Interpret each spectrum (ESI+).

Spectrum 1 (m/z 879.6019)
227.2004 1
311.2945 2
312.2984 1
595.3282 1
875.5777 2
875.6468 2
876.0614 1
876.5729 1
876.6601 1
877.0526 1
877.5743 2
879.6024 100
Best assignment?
Tentative composition C44H88NaO15+. Another ion of the same compound would help confirm this. Eluted at 469 s.

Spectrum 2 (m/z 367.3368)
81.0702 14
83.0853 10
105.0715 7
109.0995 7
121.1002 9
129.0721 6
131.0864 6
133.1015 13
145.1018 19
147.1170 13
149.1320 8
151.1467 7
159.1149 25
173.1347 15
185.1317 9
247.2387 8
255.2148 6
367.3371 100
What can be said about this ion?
Tentative composition C27H43+. Eluted at 466 s.

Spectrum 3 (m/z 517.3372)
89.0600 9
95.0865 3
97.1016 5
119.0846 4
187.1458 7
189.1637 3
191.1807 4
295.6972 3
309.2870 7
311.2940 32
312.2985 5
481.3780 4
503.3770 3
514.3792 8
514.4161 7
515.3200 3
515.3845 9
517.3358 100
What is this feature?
Tentative composition C27H49O9+. This scan alone may not settle the call. Eluted at 464 s.

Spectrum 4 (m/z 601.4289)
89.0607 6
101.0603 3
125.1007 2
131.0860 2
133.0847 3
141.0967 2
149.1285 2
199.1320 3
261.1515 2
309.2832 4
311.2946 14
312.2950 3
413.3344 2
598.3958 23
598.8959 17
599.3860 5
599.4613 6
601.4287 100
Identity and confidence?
By mass alone: 149.1285 C6H17N2O2+, 131.0860 C10H11+. Eluted at 461 s.

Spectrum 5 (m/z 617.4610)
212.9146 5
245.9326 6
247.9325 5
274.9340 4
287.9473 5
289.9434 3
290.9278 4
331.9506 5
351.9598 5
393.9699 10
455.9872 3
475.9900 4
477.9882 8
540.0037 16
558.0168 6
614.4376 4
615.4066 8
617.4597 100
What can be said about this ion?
Tentative composition C32H66NaO9+. Another ion of the same compound would help confirm this. Eluted at 462 s.

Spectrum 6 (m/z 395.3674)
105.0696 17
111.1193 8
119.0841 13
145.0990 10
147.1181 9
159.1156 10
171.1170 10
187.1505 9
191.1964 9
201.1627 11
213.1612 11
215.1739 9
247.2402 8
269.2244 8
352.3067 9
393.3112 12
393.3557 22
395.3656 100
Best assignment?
Ion formula C29H47+; adduct and structure open. This scan alone may not settle the call. Eluted at 464 s.

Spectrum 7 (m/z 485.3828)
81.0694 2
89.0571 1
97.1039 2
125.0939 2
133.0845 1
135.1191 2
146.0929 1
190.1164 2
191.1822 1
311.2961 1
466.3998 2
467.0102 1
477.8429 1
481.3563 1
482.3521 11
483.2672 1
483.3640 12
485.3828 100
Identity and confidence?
Tentative composition C26H54NaO6+. This scan alone may not settle the call. Eluted at 460 s.

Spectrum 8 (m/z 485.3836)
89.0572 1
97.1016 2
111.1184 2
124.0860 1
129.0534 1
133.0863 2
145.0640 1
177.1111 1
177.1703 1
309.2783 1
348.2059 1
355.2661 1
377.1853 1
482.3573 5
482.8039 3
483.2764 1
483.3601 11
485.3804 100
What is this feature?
By mass alone: 124.0860 C6H10N3+, 97.1016 C7H13+. Eluted at 461 s.

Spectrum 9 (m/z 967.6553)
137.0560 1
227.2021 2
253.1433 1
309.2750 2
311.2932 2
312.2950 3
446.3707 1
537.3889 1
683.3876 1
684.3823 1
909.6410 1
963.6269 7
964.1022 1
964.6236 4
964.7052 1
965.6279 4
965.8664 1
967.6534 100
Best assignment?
Tentative composition C48H96NaO17+. Another ion of the same compound would help confirm this. Eluted at 465 s.

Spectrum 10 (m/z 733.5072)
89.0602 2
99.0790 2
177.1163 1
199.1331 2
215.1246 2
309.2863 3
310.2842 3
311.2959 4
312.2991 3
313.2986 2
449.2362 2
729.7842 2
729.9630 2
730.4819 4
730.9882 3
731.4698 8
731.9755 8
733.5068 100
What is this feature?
By mass alone: 89.0602 C4H9O2+. Eluted at 458 s.

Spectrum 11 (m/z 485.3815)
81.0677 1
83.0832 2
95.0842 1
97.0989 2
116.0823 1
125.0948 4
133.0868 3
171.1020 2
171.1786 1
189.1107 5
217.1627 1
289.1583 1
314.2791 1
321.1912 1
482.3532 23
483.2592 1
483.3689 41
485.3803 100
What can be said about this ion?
Tentative composition C26H54NaO6+. This scan alone may not settle the call. Eluted at 458 s.

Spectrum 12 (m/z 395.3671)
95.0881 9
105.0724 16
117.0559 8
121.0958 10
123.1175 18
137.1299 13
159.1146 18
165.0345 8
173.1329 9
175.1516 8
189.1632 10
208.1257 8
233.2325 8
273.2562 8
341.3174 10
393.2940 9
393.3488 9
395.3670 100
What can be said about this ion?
Tentative composition C29H47+. Eluted at 463 s.

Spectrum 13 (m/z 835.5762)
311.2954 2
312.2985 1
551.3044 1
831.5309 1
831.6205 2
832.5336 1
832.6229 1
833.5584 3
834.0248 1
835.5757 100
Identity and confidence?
Tentative composition C42H84NaO14+. Another ion of the same compound would help confirm this. Eluted at 469 s.

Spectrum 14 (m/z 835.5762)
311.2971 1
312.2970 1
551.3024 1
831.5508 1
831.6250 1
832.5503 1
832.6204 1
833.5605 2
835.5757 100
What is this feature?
Tentative composition C42H84NaO14+. Another ion of the same compound would help confirm this. Eluted at 469 s.

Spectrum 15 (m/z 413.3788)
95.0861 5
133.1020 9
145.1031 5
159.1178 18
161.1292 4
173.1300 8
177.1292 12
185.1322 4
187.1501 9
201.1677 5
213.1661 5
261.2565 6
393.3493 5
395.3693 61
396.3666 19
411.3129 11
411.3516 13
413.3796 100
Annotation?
By mass alone: 95.0861 C7H11+. Eluted at 463 s.
